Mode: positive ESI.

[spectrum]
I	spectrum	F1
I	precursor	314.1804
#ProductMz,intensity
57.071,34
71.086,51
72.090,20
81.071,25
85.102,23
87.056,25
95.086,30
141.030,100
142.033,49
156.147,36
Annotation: By mass alone: 95.086 C7H11+, 87.056 C3H7N2O+, 85.102 C6H13+. Formula: undetermined. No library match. RT 14.0 min.

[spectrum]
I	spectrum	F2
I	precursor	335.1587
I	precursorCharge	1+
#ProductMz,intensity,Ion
119.022,34,C4H4N2NaO+
163.012,100,C5H4N2NaO3+
291.168,18,C14H24N2NaO3+ (CO2 lost)
321.228,6,
Annotation: Ion C15H24N2NaO5+, likely [M+Na]+ of C15H24N2O5; structure open. This ion alone may not settle the call. RT 14.0 min.

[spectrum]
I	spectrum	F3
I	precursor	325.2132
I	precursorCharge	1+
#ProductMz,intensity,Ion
79.055,10,C6H7+
81.034,23,C5H5O+
83.061,19,C4H7N2+
84.045,13,C4H6NO+
95.050,17,C6H7O+
95.086,9,C7H11+
97.102,15,C7H13+
101.072,15,C4H9N2O+
129.066,100,C5H9N2O2+
179.144,52,C12H19O+
Annotation: Ion C17H29N2O4+, likely [M+H]+ of C17H28N2O4; structure open. Class: Carboxylic acids and derivatives. RT 14.0 min.

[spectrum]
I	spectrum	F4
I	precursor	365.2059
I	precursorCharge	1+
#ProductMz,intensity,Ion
59.954,3,
167.043,12,C5H8N2NaO3+
168.027,3,C5H7NNaO4+
185.054,5,C5H10N2NaO4+
197.229,2,
303.904,3,
347.195,11,C17H28N2NaO4+ (H2O lost)
348.179,26,C17H27NNaO5+ (NH3 lost)
351.842,3,
365.206,100,C17H30N2NaO5+ (precursor)
Annotation: Tentative composition C17H30N2NaO5+. RT 14.3 min.

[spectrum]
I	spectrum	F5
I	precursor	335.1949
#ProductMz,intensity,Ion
155.043,18,C4H8N2NaO3+
163.012,8,C5H4N2NaO3+
167.020,10,
169.035,5,
185.030,7,
237.135,19,
291.170,5,C14H24N2NaO3+ (C2H4O lost)
318.169,17,C16H25NNaO4+ (NH3 lost)
321.229,35,
335.195,100,C16H28N2NaO4+ (precursor)
Annotation: Tentative composition C16H28N2NaO4+. RT 14.4 min.

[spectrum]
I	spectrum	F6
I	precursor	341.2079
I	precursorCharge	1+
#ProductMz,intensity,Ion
55.019,33,C3H3O+
55.055,33,C4H7+
69.071,30,C5H9+
70.030,35,C3H4NO+
83.086,59,C6H11+
97.102,54,C7H13+
115.051,30,C4H7N2O2+
121.102,17,C9H13+
143.046,58,C5H7N2O3+
181.159,100,C12H21O+
Annotation: Tentative composition C17H29N2O5+. RT 14.5 min.

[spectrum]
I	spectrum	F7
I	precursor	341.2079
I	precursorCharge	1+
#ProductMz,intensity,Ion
57.071,49,C4H9+
71.086,33,C5H11+
81.071,14,C6H9+
83.086,14,C6H11+
85.102,21,C6H13+
87.056,19,C3H7N2O+
95.086,43,C7H11+
109.102,32,C8H13+
141.030,100,C5H5N2O3+
183.175,31,C12H23O+
Annotation: Tentative composition C17H29N2O5+. RT 15.8 min.

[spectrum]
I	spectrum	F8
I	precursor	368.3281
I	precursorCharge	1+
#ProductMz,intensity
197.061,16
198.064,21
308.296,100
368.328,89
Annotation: Candidate ion formulas, none certain: C21H42N3O2+ (39% of fragment height). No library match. RT 16.3 min.

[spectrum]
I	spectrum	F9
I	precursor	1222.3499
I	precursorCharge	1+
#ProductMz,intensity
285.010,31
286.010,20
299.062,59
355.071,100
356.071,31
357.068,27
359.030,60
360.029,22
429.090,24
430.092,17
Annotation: Likely siloxane background ion. RT 19.2 min.

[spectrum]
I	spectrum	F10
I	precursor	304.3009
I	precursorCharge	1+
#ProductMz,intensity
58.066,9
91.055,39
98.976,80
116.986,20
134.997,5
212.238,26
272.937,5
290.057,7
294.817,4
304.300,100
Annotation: The ion is C21H38N+. RT 20.8 min.

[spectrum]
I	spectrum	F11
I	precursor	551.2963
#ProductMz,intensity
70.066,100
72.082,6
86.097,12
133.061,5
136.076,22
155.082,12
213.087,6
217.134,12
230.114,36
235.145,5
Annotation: By mass alone: 155.082 C7H11N2O2+, 136.076 C8H10NO+, 86.097 C5H12N+, 72.082 C4H10N+. Formula: undetermined. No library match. RT 20.9 min.

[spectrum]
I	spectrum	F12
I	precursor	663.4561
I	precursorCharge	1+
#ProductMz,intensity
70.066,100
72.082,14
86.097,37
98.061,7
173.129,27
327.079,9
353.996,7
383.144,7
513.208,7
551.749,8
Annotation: By mass alone: 173.129 C8H17N2O2+, 98.061 C5H8NO+. Formula: undetermined. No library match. RT 20.9 min.

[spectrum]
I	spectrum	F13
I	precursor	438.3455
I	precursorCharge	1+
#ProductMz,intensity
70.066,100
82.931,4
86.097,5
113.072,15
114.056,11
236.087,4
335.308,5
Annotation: By mass alone: 113.072 C5H9N2O+, 86.097 C5H12N+. Formula: undetermined. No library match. RT 20.9 min.

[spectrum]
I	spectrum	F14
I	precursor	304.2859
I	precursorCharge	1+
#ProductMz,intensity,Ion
56.050,9,C3H6N+
57.071,10,C4H9+
58.066,41,C3H8N+
71.086,7,C5H11+
74.061,11,C3H8NO+
91.055,100,C7H7+
122.082,12,C4H12NO3+
212.238,36,C14H30N+ (C3H8O3 lost)
256.264,7,C16H34NO+ (CH4O2 lost)
304.284,7,C17H38NO3+ (precursor)
Annotation: Tentatively N,N-bis(2-hydroxyethyl)tridecan-1-amine oxide, CCCCCCCCCCCCC[N+]([O-])(CCO)CCO or a related isomer (C17H37NO3, [M+H]+). RT 21.1 min.
Ranked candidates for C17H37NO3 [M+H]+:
- N,N-bis(2-hydroxyethyl)tridecan-1-amine oxide, CCCCCCCCCCCCC[N+]([O-])(CCO)CCO: 0.65
- other: 0.35

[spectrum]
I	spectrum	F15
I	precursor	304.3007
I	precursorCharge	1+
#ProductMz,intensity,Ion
58.066,9,C3H8N+
71.086,2,C5H11+
74.061,4,
91.055,20,C7H7+
122.082,10,
148.120,1,
183.155,1,
212.238,12,C14H30N+ (C7H8 lost)
256.265,1,
304.300,100,C21H38N+ (precursor)
Annotation: Tentatively Benzododecinium, CCCCCCCCCCCC[N+](C)(C)Cc1ccccc1 or a related isomer (C21H38N, [M]+). This spectrum alone may not be enough to confirm it. RT 21.2 min.
Ranked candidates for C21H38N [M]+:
- Benzododecinium, CCCCCCCCCCCC[N+](C)(C)Cc1ccccc1: 0.60
- other: 0.40

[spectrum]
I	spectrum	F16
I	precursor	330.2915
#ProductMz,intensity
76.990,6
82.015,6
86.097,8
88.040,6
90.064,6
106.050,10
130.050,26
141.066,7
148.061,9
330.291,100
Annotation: By mass alone: 130.050 C5H8NO3+, 106.050 C3H8NO3+, 86.097 C5H12N+. Formula: undetermined. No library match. RT 21.2 min.

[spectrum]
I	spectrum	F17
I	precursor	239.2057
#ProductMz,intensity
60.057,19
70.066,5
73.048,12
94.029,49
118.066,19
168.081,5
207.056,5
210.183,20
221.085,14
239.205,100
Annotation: Formula: undetermined. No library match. RT 21.2 min.

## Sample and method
Sample origin: Pseudomonas fluorescens
Acquired on: Q Exactive
Preparation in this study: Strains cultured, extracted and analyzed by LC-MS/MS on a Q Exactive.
Strain: FW300-N2E3
Data set: Tiny Earth JGI strains Batch 1
